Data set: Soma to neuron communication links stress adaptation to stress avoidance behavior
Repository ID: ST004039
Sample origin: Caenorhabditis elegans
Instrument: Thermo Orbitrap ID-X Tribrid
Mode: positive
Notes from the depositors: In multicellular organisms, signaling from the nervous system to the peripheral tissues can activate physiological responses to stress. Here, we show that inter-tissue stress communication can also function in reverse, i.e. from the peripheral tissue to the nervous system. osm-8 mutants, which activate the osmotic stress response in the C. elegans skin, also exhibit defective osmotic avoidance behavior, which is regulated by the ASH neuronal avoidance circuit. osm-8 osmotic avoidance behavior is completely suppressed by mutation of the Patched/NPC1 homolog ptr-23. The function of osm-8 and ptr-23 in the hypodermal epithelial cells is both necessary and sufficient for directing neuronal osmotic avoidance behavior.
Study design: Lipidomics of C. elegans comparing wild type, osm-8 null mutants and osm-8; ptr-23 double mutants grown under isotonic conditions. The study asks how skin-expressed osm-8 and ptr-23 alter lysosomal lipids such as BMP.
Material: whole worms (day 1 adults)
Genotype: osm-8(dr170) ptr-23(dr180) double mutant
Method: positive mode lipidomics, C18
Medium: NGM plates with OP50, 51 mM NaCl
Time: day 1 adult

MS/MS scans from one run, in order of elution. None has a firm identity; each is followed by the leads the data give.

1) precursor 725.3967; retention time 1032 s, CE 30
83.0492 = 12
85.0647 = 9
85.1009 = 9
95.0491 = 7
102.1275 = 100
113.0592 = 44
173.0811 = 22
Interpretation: By mass alone: 113.0592 C6H9O2+, 102.1275 C6H16N+, 95.0491 C6H7O+, 85.1009 C6H13+, 85.0647 C5H9O+, 83.0492 C5H7O+. No confident formula. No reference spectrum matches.

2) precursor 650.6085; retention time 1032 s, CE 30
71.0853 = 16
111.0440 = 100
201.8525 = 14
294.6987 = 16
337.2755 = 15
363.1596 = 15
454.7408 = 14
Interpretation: Ion formula C41H80NO4+; adduct and structure open. A better scan would help confirm this.
Assigned peaks: m/z 111.0440 C6H7O2+; m/z 71.0853 C5H11+

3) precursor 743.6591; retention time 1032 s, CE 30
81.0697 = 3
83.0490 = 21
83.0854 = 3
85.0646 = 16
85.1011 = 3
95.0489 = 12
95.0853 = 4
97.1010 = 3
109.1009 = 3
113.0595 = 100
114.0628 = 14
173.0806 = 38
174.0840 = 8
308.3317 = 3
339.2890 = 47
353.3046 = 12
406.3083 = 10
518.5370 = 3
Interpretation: By mass alone: 173.0806 C8H13O4+, 113.0595 C6H9O2+, 95.0489 C6H7O+, 85.0646 C5H9O+, 83.0490 C5H7O+. No confident formula. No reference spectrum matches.

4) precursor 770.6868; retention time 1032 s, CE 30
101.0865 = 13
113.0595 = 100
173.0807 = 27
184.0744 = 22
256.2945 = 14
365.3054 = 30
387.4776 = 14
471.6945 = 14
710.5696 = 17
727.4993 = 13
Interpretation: Tentative composition C46H92NO7+. A better scan would help confirm this.
Assigned peaks: m/z 365.3054 C23H41O3+; m/z 184.0744 C12H10NO+; m/z 173.0807 C8H13O4+; m/z 113.0595 C6H9O2+

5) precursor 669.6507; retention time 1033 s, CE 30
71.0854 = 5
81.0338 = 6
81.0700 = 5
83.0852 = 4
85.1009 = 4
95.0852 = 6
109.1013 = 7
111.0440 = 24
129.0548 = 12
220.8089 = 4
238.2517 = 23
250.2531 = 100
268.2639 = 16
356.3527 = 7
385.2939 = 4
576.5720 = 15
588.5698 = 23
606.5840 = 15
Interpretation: Likely the lipid Cer 41:1;O3 (C41H81NO4, [M+NH4]+).
Assigned peaks: m/z 588.5698 C39H74NO2+ (C2H11NO2 lost); m/z 576.5720 C38H74NO2+ (C3H11NO2 lost); m/z 356.3527 C22H46NO2+; m/z 268.2639 C17H34NO+; m/z 250.2531 C17H32N+; m/z 238.2517 C16H32N+; m/z 129.0548 C6H9O3+; m/z 111.0440 C6H7O2+; m/z 109.1013 C8H13+; m/z 95.0852 C7H11+; m/z 85.1009 C6H13+; m/z 81.0700 C6H9+; m/z 81.0338 C5H5O+; m/z 71.0854 C5H11+

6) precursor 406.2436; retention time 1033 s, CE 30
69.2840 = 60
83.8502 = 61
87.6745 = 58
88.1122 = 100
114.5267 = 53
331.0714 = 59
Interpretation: Tentative composition C19H36NO8+. A better scan would help confirm this. Much of the strong signal is not assigned to this ion.

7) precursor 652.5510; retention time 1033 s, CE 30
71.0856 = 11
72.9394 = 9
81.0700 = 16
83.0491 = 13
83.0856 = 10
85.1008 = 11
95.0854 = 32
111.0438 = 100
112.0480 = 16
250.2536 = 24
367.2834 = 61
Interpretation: Tentative composition C39H74NO6+. The spectrum may be mixed.
Assigned peaks: m/z 367.2834 C22H39O4+; m/z 111.0438 C6H7O2+; m/z 95.0854 C7H11+; m/z 85.1008 C6H13+; m/z 83.0856 C6H11+; m/z 83.0491 C5H7O+; m/z 81.0700 C6H9+; m/z 71.0856 C5H11+

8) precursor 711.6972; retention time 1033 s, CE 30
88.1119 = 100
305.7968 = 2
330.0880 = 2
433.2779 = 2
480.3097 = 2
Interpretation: By mass alone: 88.1119 C5H14N+. Candidate ion formulas, none certain: C44H91N2O4+ (score 0.87, explains 69%). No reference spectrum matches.

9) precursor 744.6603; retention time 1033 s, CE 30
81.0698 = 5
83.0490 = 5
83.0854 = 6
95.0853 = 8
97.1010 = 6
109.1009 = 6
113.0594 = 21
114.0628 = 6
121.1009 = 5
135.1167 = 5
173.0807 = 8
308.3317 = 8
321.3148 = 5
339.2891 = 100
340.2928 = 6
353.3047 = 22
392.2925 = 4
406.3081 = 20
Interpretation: By mass alone: 173.0807 C8H13O4+, 135.1167 C10H15+, 113.0594 C6H9O2+, 109.1009 C8H13+, 97.1010 C7H13+, 95.0853 C7H11+, 83.0854 C6H11+, 83.0490 C5H7O+, 81.0698 C6H9+. No confident formula. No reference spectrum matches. The spectrum may be mixed.

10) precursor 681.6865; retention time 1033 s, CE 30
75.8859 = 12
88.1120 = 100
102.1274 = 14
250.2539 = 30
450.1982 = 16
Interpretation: A weak lead: Cer 43:1;O2, C43H85NO3, [M+NH4]+. A better scan would help confirm this. The spectrum may be mixed.
Assigned peaks: m/z 102.1274 C6H16N+; m/z 88.1120 C5H14N+

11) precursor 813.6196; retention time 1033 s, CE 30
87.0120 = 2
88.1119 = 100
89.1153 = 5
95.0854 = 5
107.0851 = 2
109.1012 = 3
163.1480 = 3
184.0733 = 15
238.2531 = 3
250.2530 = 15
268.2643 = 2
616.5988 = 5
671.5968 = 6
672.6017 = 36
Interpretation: Tentative composition C46H87NO8P+. What was isolated is the M+1 isotope of that ion. The spectrum may be mixed.

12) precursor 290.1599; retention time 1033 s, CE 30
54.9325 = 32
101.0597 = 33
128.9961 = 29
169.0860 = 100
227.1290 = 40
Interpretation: Ion formula C13H24NO6+; adduct and structure open. A better scan would help confirm this.
Assigned peaks: m/z 169.0860 C9H13O3+; m/z 101.0597 C5H9O2+

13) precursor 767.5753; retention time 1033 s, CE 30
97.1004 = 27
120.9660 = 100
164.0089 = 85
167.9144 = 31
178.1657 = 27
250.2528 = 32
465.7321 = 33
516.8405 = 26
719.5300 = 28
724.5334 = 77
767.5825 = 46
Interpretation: Tentative composition C42H82NNaO7P+. What was isolated is the M+1 isotope of that ion.

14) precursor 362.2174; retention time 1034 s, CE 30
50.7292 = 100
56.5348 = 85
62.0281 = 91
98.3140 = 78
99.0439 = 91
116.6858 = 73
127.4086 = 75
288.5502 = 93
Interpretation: Tentative composition C17H32NO7+. A better scan would help confirm this. Much of the strong signal is not assigned to this ion.

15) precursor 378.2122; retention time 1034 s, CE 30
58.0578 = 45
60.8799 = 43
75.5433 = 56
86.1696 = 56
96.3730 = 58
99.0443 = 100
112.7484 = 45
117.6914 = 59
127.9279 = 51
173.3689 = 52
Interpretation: Tentative composition C17H32NO8+. Much of the strong signal is not assigned to this ion.
